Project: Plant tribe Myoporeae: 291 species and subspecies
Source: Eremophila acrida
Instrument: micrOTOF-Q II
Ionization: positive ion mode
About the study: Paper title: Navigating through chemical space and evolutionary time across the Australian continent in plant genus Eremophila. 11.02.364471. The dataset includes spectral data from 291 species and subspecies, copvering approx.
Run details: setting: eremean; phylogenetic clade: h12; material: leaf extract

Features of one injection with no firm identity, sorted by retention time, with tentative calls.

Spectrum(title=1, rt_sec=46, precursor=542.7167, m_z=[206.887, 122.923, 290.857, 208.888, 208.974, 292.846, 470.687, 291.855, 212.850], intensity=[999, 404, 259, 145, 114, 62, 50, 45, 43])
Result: Reads as inorganic or metal-containing ion. Confidence 0.80.

Spectrum(title=2, rt_sec=245, precursor=327.1045, m_z=[147.044, 123.043, 165.054, 103.054, 148.046, 121.064, 145.062, 91.060], intensity=[999, 581, 538, 156, 60, 57, 35, 32], ann=["C9H7O2+", "C7H7O2+", "C9H9O3+", "C8H7+", "", "C8H9O+", "", ""])
Result: Tentatively O=C(O)C=Cc1ccccc1OC1OC(CO)C(O)C(O)C1O or a related isomer (C15H18O8, [M+H]+). Confidence 0.68.
Possible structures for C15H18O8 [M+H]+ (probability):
O=C(O)C=Cc1ccccc1OC1OC(CO)C(O)C(O)C1O (0.68)
O=C(C=Cc1ccccc1O)OC1OC(CO)C(O)C(O)C1O (0.04)
something else (0.28)

Spectrum(title=3, rt_sec=346, precursor=595.1498, m_z=[287.054, 449.109, 288.059, 450.119, 69.067, 451.117, 71.051, 533.165, 129.053], intensity=[999, 546, 242, 124, 58, 53, 51, 45, 44], ann=["C15H11O6+", "C21H21O11+", "", "", "", "C28H19O6+", "", "", "C6H9O3+"])
Result: C30H27O13+; most likely C30H26O13 as [M+H]+. No structure assigned. Confidence 0.73.
Possible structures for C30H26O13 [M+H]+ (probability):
Tiliroside, O=C(C=Cc1ccc(O)cc1)OCC1OC(Oc2c(-c3ccc(O)cc3)oc3cc(O)cc(O)c3c2=O)C(O)C(O)C1O (0.10)
buddlenoid A, O=C(C=Cc1ccc(O)cc1)OCC1OC(Oc2cc(O)c3c(=O)c(O)c(-c4ccc(O)cc4)oc3c2)C(O)C(O)C1O (0.05)
O=C(C=Cc1ccc(O)cc1)OCC1OC(Oc2cc3c(O)cc(=O)cc-3oc2-c2ccc(O)c(O)c2)C(O)C(O)C1O (0.04)
7-O-(4-Hydroxycinnamoyl) astragalin, O=C(C=Cc1ccc(O)cc1)Oc1cc(O)c2c(=O)c(OC3OC(CO)C(O)C(O)C3O)c(-c3ccc(O)cc3)oc2c1 (0.03)
something else (0.78)

Spectrum(title=4, rt_sec=347, precursor=595.1485, m_z=[287.054, 449.103, 450.110, 288.058, 129.056, 71.048, 498.862, 449.287, 258.131, 491.248], intensity=[999, 352, 180, 149, 61, 57, 53, 49, 48, 41], ann=["C15H11O6+", "", "", "", "C6H9O3+", "C4H7O+", "", "", "", ""])
Result: C30H27O13+; most likely C30H26O13 as [M+H]+. No structure assigned. Confidence 0.72.
Possible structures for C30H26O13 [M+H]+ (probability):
Tiliroside, O=C(C=Cc1ccc(O)cc1)OCC1OC(Oc2c(-c3ccc(O)cc3)oc3cc(O)cc(O)c3c2=O)C(O)C(O)C1O (0.10)
buddlenoid A, O=C(C=Cc1ccc(O)cc1)OCC1OC(Oc2cc(O)c3c(=O)c(O)c(-c4ccc(O)cc4)oc3c2)C(O)C(O)C1O (0.05)
O=C(C=Cc1ccc(O)cc1)OCC1OC(Oc2cc3c(O)cc(=O)cc-3oc2-c2ccc(O)c(O)c2)C(O)C(O)C1O (0.04)
7-O-(4-Hydroxycinnamoyl) astragalin, O=C(C=Cc1ccc(O)cc1)Oc1cc(O)c2c(=O)c(OC3OC(CO)C(O)C(O)C3O)c(-c3ccc(O)cc3)oc2c1 (0.03)
something else (0.78)

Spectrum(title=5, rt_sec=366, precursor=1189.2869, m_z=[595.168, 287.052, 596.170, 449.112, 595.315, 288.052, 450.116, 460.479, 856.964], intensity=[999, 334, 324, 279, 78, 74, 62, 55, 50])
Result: Best ion formula, uncertain: C60H53O26+. Another ion of the same compound would help confirm this. Much of the strong signal is not assigned to this ion.

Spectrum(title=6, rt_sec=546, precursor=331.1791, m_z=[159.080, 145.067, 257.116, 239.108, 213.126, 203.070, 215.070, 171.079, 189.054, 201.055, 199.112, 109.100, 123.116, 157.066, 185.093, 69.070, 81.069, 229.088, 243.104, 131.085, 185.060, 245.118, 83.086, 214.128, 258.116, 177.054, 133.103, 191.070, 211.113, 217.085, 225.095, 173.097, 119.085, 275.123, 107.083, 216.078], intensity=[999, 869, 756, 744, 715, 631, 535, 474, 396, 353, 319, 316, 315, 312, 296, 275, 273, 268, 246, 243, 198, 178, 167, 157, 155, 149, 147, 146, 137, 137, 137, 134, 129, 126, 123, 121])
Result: Probably not a sample metabolite as such: calcium adduct ion, CaC15H31O5+. Confidence 0.57.

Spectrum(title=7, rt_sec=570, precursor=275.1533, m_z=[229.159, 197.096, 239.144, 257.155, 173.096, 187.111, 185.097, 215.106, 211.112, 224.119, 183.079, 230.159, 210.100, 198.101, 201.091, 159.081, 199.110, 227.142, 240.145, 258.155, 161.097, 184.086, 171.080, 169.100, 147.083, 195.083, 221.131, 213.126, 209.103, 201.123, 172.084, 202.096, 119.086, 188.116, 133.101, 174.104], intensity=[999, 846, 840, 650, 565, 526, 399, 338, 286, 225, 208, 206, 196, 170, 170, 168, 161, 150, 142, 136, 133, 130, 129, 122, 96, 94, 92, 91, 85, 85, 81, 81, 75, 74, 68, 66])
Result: Probably not a sample metabolite as such: calcium adduct ion, CaC12H27O4+. Confidence 0.62.

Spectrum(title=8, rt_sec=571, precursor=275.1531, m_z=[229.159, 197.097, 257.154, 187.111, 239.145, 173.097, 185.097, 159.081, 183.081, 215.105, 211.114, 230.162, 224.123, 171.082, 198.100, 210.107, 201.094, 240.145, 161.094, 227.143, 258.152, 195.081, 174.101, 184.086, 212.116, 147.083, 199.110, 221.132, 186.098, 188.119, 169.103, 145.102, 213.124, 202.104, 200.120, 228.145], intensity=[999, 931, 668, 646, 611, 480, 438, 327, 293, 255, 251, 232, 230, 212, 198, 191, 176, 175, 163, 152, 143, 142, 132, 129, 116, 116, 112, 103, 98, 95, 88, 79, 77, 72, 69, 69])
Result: Probably not a sample metabolite as such: calcium adduct ion, CaC12H27O4+. Confidence 0.62.

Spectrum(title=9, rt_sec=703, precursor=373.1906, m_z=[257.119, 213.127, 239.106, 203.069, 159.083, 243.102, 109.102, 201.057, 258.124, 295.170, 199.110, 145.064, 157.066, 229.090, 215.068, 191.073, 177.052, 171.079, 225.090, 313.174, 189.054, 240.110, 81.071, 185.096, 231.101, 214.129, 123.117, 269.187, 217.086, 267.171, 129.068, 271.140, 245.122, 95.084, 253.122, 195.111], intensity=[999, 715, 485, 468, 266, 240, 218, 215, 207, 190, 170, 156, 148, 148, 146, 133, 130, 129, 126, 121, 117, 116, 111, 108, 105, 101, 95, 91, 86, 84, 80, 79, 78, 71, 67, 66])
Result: Probably not a sample metabolite as such: calcium adduct ion, CaC17H33O6+. Confidence 0.67.

Spectrum(title=10, rt_sec=742, precursor=440.2533, m_z=[133.102, 159.116, 267.172, 345.207, 295.164, 95.087, 93.070, 268.184, 105.067, 161.131, 269.187, 119.086, 157.101, 81.068, 327.200, 299.199, 214.129, 213.124, 295.209, 195.117, 249.160, 147.115, 239.199, 346.205, 277.160, 107.085, 229.112, 296.177, 131.088, 145.098, 171.115, 187.114, 160.122, 187.143, 313.178, 91.054], intensity=[999, 852, 620, 511, 374, 260, 222, 220, 193, 175, 174, 160, 160, 149, 140, 134, 130, 128, 128, 125, 125, 125, 122, 121, 112, 107, 106, 104, 101, 94, 94, 94, 88, 87, 85, 82], ann=["C10H13+", "C12H15+", "", "C21H29O4+ (C4H5N3 lost)", "C15H23N2O4+", "C7H11+", "C7H9+", "C17H22N3+", "C3H9N2O2+", "C12H17+", "", "C9H11+", "C12H13+", "", "", "", "", "C10H17N2O3+", "", "C15H15+", "C14H21N2O2+", "C11H15+", "C15H27O2+", "", "C20H21O+", "C8H11+", "", "C18H22N3O+", "", "C6H13N2O2+", "C13H15+", "", "", "C9H19N2O2+", "C20H25O3+", "C7H7+"])
Result: Best ion formula, uncertain: C25H34N3O4+. The call may need more than this one scan. Confidence 0.58.

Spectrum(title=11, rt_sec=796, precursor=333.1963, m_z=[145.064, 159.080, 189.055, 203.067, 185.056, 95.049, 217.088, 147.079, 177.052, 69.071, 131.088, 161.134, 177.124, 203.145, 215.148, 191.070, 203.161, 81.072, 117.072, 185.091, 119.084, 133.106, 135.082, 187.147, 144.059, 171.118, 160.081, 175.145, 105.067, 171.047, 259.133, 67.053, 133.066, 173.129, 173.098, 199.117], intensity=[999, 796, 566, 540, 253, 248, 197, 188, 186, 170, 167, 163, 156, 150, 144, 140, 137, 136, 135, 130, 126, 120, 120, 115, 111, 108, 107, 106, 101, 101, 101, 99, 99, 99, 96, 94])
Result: Probably not a sample metabolite as such: calcium adduct ion, CaC18H31NO2+. Confidence 0.61.

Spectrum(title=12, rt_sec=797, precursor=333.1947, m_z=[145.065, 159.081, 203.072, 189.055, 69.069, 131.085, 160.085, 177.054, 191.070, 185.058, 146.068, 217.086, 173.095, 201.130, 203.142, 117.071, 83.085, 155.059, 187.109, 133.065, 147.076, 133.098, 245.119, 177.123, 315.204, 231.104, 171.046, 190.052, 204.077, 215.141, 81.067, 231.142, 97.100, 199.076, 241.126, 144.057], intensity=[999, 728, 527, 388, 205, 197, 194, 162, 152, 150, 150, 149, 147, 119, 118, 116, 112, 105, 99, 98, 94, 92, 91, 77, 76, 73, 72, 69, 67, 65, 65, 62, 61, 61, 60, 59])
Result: Probably not a sample metabolite as such: calcium adduct ion, CaC18H31NO2+. Confidence 0.61.

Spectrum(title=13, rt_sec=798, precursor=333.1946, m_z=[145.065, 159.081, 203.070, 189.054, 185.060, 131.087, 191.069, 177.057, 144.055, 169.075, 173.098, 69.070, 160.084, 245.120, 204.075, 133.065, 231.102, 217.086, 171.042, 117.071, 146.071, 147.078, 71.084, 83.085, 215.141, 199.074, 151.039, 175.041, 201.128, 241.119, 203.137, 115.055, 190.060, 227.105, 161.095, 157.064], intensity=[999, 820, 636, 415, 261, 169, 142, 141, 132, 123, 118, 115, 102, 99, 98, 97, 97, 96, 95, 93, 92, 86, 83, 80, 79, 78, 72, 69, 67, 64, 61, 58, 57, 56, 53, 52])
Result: Probably not a sample metabolite as such: calcium adduct ion, CaC18H31NO2+. Confidence 0.61.

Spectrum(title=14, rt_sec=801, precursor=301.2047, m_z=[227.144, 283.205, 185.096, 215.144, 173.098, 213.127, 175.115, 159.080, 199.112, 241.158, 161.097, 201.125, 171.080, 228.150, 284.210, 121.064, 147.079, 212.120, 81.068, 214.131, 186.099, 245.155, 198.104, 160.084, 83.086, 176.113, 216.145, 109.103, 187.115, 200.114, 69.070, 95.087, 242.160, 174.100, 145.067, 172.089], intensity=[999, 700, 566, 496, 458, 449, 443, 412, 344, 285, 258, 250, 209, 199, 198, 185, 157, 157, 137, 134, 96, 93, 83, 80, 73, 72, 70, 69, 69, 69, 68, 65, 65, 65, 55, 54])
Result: Probably not a sample metabolite as such: calcium adduct ion, CaC18H31N+. Confidence 0.57.

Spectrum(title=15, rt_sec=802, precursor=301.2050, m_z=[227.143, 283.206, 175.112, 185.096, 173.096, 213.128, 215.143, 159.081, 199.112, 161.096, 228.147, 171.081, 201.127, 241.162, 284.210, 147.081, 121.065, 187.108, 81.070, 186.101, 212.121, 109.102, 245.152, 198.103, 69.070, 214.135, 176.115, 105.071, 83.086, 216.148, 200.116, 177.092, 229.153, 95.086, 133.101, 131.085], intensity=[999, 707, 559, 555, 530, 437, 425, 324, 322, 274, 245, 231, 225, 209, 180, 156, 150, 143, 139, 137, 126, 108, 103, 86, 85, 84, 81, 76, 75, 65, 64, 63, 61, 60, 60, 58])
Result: Probably not a sample metabolite as such: calcium adduct ion, CaC18H31N+. Confidence 0.57.

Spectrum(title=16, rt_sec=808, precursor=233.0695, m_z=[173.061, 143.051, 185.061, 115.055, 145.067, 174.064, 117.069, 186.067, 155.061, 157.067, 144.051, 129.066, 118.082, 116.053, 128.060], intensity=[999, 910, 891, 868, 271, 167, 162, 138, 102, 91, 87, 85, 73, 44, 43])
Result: Probably not a sample metabolite as such: calcium adduct ion, CaC8H17O5+. Confidence 0.51.
